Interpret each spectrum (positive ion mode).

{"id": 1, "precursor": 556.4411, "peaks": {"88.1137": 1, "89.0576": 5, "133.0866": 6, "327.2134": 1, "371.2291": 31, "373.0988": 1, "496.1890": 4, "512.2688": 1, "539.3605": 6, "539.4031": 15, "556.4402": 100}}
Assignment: Best ion formula, uncertain: C28H62NO9+. This spectrum alone may not be enough to confirm it. (p = 0.66). Retention 207 s.
Annotated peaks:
- 556.4402: precursor
- 371.2291: C16H35O9+
- 133.0866: C6H13O3+
Ranked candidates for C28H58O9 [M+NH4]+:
- Octaethylene glycol monododecyl ether, CCCCCCCCCCCCOCCOCCOCCOCCOCCOCCOCCOCCO, p=0.45
- none of these, p=0.55

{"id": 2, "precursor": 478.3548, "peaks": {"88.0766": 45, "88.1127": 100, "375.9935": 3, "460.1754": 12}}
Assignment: Low-mass fragments fit 88.1127 C5H14N+, 88.0766 C4H10NO+. Ranked ion formulas (unconfirmed): C28H48NO5+ (score 0.22, explains 72%). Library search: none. Retention 208 s.

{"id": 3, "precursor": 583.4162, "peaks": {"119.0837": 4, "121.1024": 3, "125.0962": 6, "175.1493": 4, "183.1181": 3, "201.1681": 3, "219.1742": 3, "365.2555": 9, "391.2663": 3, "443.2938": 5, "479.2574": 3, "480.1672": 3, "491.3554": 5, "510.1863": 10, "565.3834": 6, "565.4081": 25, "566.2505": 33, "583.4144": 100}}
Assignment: Precursor loses H2O to 565.4081. Low-mass fragments fit 121.1024 C9H13+. No confident formula. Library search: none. Retention 212 s.

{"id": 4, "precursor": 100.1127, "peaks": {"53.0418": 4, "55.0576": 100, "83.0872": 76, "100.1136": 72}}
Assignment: The ion is C6H14N+. Retention 213 s.

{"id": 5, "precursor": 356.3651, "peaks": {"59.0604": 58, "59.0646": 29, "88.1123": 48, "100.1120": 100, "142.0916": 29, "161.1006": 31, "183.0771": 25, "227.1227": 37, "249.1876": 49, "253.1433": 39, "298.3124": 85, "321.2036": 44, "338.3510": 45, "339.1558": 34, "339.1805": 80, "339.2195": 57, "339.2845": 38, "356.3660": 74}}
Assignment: Low-mass fragments fit 100.1120 C6H14N+, 88.1123 C5H14N+, 59.0604 C2H7N2+. No confident formula. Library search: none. Retention 218 s.

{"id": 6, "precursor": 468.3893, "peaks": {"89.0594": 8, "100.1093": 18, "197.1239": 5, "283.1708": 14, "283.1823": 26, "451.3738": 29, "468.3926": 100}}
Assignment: The ion is C24H54NO7+. A better scan would help confirm this. Retention 219 s.

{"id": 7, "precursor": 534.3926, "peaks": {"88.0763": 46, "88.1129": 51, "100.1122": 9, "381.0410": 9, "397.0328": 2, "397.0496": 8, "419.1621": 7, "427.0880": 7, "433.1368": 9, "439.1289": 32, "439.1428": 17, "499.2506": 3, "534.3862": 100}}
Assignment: Low-mass fragments fit 100.1122 C6H14N+, 88.1129 C5H14N+, 88.0763 C4H10NO+. No confident formula. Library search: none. Retention 220 s.

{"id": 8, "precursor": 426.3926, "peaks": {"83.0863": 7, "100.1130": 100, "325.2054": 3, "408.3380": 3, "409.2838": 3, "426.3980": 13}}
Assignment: C26H52NO3+; most likely C26H51NO3 as [M+H]+. No structure assigned. (p = 0.90). Retention 221 s.
Annotated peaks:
- 426.3980: precursor
- 100.1130: C6H14N+
- 83.0863: C6H11+

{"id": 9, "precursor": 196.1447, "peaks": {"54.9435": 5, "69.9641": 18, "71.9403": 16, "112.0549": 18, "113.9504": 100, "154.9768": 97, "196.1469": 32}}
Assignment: Best ion formula, uncertain: C10H18N3O+. Another ion of the same compound would help confirm this. Much of the strong signal is not assigned to this ion. Retention 228 s.

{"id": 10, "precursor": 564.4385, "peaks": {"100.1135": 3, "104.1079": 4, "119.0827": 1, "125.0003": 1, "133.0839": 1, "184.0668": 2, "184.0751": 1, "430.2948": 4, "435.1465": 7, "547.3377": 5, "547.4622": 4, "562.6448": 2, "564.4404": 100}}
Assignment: Best ion formula, uncertain: C30H63NO6P+. Retention 230 s.

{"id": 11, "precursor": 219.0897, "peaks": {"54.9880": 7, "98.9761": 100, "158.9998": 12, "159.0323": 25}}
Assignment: Reads as metal adduct ion. (p = 0.71). Retention 233 s.

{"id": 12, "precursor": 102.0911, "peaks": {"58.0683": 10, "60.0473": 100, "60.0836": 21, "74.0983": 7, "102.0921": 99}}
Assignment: Best ion formula, uncertain: C5H12NO+. Retention 237 s.

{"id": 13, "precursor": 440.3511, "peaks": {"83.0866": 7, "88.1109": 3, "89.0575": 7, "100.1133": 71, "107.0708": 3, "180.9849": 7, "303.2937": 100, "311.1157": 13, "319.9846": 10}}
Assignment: Low-mass fragments fit 100.1133 C6H14N+, 83.0866 C6H11+. Ranked ion formulas (unconfirmed): C29H46NO2+ (score 0.45, explains 57%). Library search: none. Retention 242 s.

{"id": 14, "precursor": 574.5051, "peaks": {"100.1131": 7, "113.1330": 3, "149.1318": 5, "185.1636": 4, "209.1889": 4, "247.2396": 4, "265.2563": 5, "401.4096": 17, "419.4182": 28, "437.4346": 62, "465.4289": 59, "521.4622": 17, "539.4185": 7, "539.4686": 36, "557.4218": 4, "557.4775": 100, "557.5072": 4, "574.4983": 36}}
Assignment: C33H68NO6+; most likely C33H64O6 as [M+NH4]+. No structure assigned. Likely class: Fatty Acyls. (p = 0.83). Retention 249 s.
Annotated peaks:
- 557.4775: C33H65O6+
- 539.4686: C33H63O5+
- 465.4289: C30H57O3+
- 437.4346: C29H57O2+
- 149.1318: C11H17+

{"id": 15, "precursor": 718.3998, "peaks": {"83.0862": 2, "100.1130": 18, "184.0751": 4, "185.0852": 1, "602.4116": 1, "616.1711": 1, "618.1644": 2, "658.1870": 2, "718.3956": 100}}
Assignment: Low-mass fragments fit 100.1130 C6H14N+, 83.0862 C6H11+. No confident formula. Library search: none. Retention 255 s.

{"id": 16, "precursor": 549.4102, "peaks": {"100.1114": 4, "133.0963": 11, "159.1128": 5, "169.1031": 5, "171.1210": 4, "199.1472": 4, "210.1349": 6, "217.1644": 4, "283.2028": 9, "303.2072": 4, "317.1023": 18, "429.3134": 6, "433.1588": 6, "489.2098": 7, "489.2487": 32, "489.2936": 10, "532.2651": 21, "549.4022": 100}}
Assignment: Low-mass fragments fit 100.1114 C6H14N+. No confident formula. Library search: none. Retention 273 s.

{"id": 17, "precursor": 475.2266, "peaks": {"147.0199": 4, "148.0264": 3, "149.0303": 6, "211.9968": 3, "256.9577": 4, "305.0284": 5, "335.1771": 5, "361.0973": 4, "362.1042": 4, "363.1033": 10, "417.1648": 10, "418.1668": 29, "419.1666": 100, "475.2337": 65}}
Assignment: Precursor loses C4H8 to 419.1666. Ranked ion formulas (unconfirmed): C25H35N2O5S+ (score 0.12, explains 73%). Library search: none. Retention 275 s.

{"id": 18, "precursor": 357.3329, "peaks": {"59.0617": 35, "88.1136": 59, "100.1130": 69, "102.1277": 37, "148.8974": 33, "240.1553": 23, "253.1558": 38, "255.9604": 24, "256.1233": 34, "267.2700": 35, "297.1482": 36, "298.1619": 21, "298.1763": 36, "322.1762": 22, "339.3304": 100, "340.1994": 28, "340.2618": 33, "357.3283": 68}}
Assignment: Low-mass fragments fit 102.1277 C6H16N+, 100.1130 C6H14N+. No confident formula. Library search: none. Retention 291 s.

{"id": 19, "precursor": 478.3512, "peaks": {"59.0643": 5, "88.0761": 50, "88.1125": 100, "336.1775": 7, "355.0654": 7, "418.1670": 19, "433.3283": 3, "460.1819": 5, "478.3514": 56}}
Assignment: Low-mass fragments fit 88.1125 C5H14N+, 88.0761 C4H10NO+. No confident formula. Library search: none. Retention 294 s.

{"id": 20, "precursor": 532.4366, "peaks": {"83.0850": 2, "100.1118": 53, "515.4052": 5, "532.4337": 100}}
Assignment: Ranked ion formulas (unconfirmed): C33H58NO4+ (score 0.67, explains 66%). Assuming C33H58NO4+: peaks explained: 100.1118 C6H14N+, 83.0850 C6H11+. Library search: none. Retention 301 s.

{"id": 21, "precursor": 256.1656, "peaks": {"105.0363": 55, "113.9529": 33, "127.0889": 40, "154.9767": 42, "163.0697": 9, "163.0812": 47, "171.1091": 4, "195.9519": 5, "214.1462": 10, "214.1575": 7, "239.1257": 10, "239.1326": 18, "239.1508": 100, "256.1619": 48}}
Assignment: Best ion formula, uncertain: C12H22N3O3+. A better scan would help confirm this. Much of the strong signal is not assigned to this ion. Retention 303 s.

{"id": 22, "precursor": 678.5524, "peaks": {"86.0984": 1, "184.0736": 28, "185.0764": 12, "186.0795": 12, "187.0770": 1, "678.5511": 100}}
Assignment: Ranked ion formulas (unconfirmed): C36H77N3O6P+ (score 0.13, explains 94%). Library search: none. Retention 306 s.

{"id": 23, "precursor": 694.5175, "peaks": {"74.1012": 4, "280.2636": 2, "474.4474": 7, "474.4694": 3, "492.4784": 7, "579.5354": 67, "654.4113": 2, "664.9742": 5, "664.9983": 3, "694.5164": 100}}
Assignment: Ranked ion formulas (unconfirmed): C40H73NO6P+ (score 0.45, explains 69%). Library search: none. Retention 306 s.

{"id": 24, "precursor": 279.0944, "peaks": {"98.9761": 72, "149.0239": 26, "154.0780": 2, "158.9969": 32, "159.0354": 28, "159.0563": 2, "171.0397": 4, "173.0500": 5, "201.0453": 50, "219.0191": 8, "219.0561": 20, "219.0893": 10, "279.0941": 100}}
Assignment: The ion is C18H16OP+. Retention 313 s.

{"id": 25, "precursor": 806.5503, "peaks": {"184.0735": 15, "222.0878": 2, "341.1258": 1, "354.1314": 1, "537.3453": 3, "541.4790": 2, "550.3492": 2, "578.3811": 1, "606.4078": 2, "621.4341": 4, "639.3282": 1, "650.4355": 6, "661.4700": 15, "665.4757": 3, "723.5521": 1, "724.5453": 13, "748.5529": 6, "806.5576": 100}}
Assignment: Best ion formula, uncertain: C42H81NO11P+. (p = 0.51). Retention 315 s.
Annotated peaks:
- 806.5576: precursor
- 748.5529: C40H79NO9P+
- 723.5521: C39H80O9P+
- 665.4757: C35H70O9P+
- 578.3811: C29H57NO8P+
- 550.3492: C27H53NO8P+
- 541.4790: C33H66O3P+
- 354.1314: C13H25NO8P+
- 222.0878: C12H14O4+•
- 184.0735: C5H15NO4P+

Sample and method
Source: Homo sapiens
This injection: material: plasma; method: reversed-phase LC-MS, positive mode, QTOF; clinical group: scleroderma, high risk, normal pulmonary pressures; treatment: rest
Study: Metabolomics Workbench ST000763 - GNPS - Untargeted metabolomics and lipidomics of scleroderma PAH discovery cohort
Tags: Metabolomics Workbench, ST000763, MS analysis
